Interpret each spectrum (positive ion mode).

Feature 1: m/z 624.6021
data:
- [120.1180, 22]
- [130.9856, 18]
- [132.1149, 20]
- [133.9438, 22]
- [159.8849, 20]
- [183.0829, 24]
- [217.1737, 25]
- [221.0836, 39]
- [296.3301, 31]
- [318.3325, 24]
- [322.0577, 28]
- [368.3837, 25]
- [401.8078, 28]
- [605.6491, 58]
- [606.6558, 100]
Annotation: Likely siloxane background ion. This scan alone may not settle the call. Confidence 0.93. RT 61.8 min.

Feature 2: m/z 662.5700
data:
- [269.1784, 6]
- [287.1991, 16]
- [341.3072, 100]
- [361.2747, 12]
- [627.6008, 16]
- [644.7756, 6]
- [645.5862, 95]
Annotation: Ion formula C41H76NO5+; adduct and structure open. RT 61.8 min.

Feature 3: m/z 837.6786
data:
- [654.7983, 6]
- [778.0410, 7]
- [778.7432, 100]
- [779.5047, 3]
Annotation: Ion formula C47H95N2NaO6P+; adduct and structure open. This scan alone may not settle the call. Much of the strong signal is not assigned to this ion. RT 61.8 min.

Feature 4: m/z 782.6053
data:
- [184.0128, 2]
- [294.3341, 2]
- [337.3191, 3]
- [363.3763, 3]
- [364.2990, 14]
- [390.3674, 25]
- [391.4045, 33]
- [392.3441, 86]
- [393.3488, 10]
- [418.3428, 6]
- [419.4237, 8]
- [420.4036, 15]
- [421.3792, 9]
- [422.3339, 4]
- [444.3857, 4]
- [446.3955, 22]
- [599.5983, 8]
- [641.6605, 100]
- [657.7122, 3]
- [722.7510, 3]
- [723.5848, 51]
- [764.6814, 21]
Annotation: Ion formula probably C45H85NO7P+. This scan alone may not settle the call. Much of the strong signal is not assigned to this ion. RT 61.9 min.

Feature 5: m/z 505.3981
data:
- [95.0853, 92, "C7H11+"]
- [97.1008, 39, "C7H13+"]
- [107.0854, 17, "C8H11+"]
- [109.1012, 100, "C8H13+"]
- [111.1166, 41, "C8H15+"]
- [121.1012, 36, "C9H13+"]
- [123.1167, 71, "C9H15+"]
- [124.9984, 13, "C4HN2O3+"]
- [125.1318, 19, "C9H17+"]
- [135.1171, 37, "C10H15+"]
- [137.1325, 39, "C10H17+"]
- [147.1170, 28, "C11H15+"]
- [149.1324, 29, "C11H17+"]
- [151.1483, 35, "C11H19+"]
- [163.0160, 13]
- [165.1649, 15, "C12H21+"]
- [177.1626, 13]
- [189.1638, 16, "C14H21+"]
- [240.2703, 18]
- [251.2190, 16]
- [346.0476, 12]
- [363.2452, 12]
- [368.3174, 12, "C22H42NO3+"]
- [399.3808, 12]
- [445.2762, 12]
- [446.2767, 12]
- [455.4606, 55]
- [457.9616, 12]
Annotation: Ion formula probably C30H53N2O4+. This scan alone may not settle the call. Confidence 0.78. RT 62.2 min.

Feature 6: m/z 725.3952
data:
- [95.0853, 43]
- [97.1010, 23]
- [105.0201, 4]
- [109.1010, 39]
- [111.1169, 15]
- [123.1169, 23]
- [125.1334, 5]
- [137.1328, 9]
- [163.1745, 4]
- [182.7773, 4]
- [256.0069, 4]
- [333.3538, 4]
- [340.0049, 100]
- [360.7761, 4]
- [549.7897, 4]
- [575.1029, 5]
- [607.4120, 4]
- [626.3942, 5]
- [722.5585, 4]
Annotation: Low-mass fragments fit 137.1328 C10H17+, 125.1334 C9H17+, 123.1169 C9H15+, 111.1169 C8H15+, 109.1010 C8H13+, 97.1010 C7H13+, 95.0853 C7H11+. No confident formula. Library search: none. RT 62.4 min.

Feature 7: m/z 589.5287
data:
- [95.0856, 63, "C7H11+"]
- [97.1007, 55, "C7H13+"]
- [98.9122, 26]
- [99.9115, 24]
- [109.1013, 100, "C8H13+"]
- [111.1166, 44, "C8H15+"]
- [120.0589, 22]
- [121.1019, 44, "C9H13+"]
- [123.1174, 43, "C9H15+"]
- [135.1162, 35, "C10H15+"]
- [200.8132, 23]
- [221.1351, 26]
- [237.0385, 25]
- [307.2995, 75, "C21H39O+"]
- [381.2228, 22]
- [557.4756, 29]
Annotation: Ion formula probably C37H69N2O3+. Another ion of the same compound would help confirm this. Confidence 0.53. RT 62.4 min.

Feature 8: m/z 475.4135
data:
- [95.0856, 62, "C7H11+"]
- [97.1010, 31, "C7H13+"]
- [107.0849, 18, "C8H11+"]
- [109.1011, 62, "C8H13+"]
- [121.1011, 39, "C9H13+"]
- [123.1171, 74, "C9H15+"]
- [135.1170, 27, "C10H15+"]
- [137.1329, 30, "C10H17+"]
- [139.1123, 25, "C9H15O+"]
- [149.0233, 67]
- [149.1315, 21]
- [151.1486, 22, "C11H19+"]
- [163.1489, 19, "C12H19+"]
- [225.0017, 14]
- [227.1542, 15]
- [291.2473, 16]
- [307.1101, 37]
- [376.3948, 94]
- [377.3989, 100]
- [449.2032, 18]
Annotation: Ion formula probably C31H55O3+. This scan alone may not settle the call. Confidence 0.78. RT 62.4 min.

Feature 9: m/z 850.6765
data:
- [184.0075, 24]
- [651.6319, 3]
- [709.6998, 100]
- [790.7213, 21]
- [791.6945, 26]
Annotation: Ion formula probably C48H93NNaO9+. Another ion of the same compound would help confirm this. RT 62.6 min.

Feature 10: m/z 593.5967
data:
- [309.3276, 23, "C20H41N2+"]
- [310.3109, 100, "C20H40NO+"]
- [311.3143, 15]
- [327.3376, 39, "C20H43N2O+"]
- [328.3410, 6]
Annotation: Likely CCCCCCCCCCCCCCCCCC(=O)NCCNC(=O)CCCCCCCCCCCCCCCCC or a close isomer (C38H76N2O2, [M+H]+). Class: Fatty Acyls. Confidence 0.75. RT 62.7 min.
Ranked candidates for C38H76N2O2 [M+H]+: CCCCCCCCCCCCCCCCCC(=O)NCCNC(=O)CCCCCCCCCCCCCCCCC, p=0.75; other, p=0.25

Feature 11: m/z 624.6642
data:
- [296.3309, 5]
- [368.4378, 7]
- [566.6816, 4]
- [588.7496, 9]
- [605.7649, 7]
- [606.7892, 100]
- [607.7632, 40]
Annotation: Ion formula C41H86NO2+; adduct and structure open. This scan alone may not settle the call. RT 62.8 min.

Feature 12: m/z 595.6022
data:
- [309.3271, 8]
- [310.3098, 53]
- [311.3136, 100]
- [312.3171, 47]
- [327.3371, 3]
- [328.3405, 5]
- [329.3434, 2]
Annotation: Ion formula probably C38H77N2O2+. The selected precursor is its M+2 isotope peak. RT 62.9 min.

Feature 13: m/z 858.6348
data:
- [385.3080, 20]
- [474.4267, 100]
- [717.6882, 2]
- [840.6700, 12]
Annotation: Ion formula C51H89NO7P+; adduct and structure open. This scan alone may not settle the call. RT 63.0 min.

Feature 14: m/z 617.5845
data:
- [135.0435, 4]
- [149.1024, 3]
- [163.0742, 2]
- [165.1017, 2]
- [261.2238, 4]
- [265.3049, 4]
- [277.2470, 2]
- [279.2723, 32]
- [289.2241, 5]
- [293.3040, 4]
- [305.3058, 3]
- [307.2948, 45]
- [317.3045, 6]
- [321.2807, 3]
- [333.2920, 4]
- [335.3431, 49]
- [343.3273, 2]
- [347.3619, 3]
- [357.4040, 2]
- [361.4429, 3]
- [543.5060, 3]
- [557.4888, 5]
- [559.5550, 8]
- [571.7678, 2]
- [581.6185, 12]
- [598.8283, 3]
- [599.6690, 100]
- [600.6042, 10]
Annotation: Ion formula probably C41H77O3+. This scan alone may not settle the call. Much of the strong signal is not assigned to this ion. RT 63.2 min.

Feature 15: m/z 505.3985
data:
- [95.0853, 95, "C7H11+"]
- [97.1008, 52, "C7H13+"]
- [109.1011, 99, "C8H13+"]
- [111.1172, 27, "C8H15+"]
- [121.1009, 29, "C9H13+"]
- [123.1167, 100, "C9H15+"]
- [125.1335, 15, "C9H17+"]
- [134.9143, 14]
- [135.1173, 24, "C10H15+"]
- [137.1325, 49, "C10H17+"]
- [147.1190, 19]
- [149.1317, 20, "C11H17+"]
- [151.1485, 23, "C11H19+"]
- [161.1324, 15, "C12H17+"]
- [173.1336, 17, "C13H17+"]
- [192.0554, 13]
- [266.2831, 22]
- [273.2297, 13]
- [320.0410, 12]
- [394.8925, 13]
- [409.3034, 13]
- [455.4573, 33]
- [488.5210, 47]
Annotation: Ion formula probably C30H53N2O4+. This scan alone may not settle the call. Confidence 0.73. RT 63.3 min.

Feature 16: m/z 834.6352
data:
- [184.0582, 2]
- [361.3553, 14]
- [474.4657, 100, "C32H60NO+"]
- [693.7231, 6]
- [816.7307, 11]
Annotation: Ion formula C49H89NO7P+; adduct and structure open. Class: Glycerophospholipids. This scan alone may not settle the call. Confidence 0.91. RT 63.4 min.

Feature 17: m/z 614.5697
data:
- [120.1220, 4]
- [137.1326, 4]
- [235.0495, 4]
- [264.2688, 100, "C18H34N+"]
- [266.2848, 6, "C18H36N+"]
- [292.3009, 22, "C20H38N+"]
- [299.1312, 3]
- [388.9391, 3]
- [392.3820, 4]
- [416.3459, 3]
- [551.5917, 10]
Annotation: Ion formula C37H76NO5+; adduct and structure open. This scan alone may not settle the call. Confidence 0.92. RT 63.4 min.

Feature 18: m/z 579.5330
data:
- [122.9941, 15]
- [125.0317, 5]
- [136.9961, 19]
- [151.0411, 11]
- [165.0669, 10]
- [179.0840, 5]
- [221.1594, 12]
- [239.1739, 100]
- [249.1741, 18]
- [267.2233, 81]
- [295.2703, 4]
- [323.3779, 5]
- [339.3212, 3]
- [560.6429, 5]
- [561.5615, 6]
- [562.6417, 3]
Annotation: Ion formula C37H71O4+; adduct and structure open. This scan alone may not settle the call. RT 63.4 min.

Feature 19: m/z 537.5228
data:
- [95.0854, 28, "C7H11+"]
- [97.1010, 15, "C7H13+"]
- [99.1166, 9, "C7H15+"]
- [109.1012, 21, "C8H13+"]
- [111.1168, 8, "C8H15+"]
- [113.1325, 7, "C8H17+"]
- [123.1169, 14, "C9H15+"]
- [125.1328, 4, "C9H17+"]
- [127.1483, 5, "C9H19+"]
- [137.1326, 9, "C10H17+"]
- [141.1644, 2, "C10H21+"]
- [151.1478, 4, "C11H19+"]
- [155.1794, 2, "C11H23+"]
- [165.1637, 2, "C12H21+"]
- [169.1937, 2]
- [221.2272, 4, "C16H29+"]
- [225.2585, 2, "C16H33+"]
- [237.9322, 1]
- [239.2373, 30, "C16H31O+"]
- [242.0484, 1]
- [257.2481, 11, "C16H33O2+"]
- [263.2736, 3, "C19H35+"]
- [267.0445, 1]
- [282.2789, 8]
- [284.3000, 2]
- [297.2790, 22, "C19H37O2+"]
- [299.3047, 5]
- [537.5254, 100, "C35H69O3+ precursor"]
Annotation: Ion formula probably C35H69O3+. Another ion of the same compound would help confirm this. Confidence 0.59. RT 63.4 min.

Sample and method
Sample origin: Homo sapiens
Acquired on: LTQ Orbitrap Velos
Treatment: MERS-CoV delta16 mutant infection
Time: 7 hours
Method: lipidomics, positive mode
Material: Calu-3 2B4 cells
Study: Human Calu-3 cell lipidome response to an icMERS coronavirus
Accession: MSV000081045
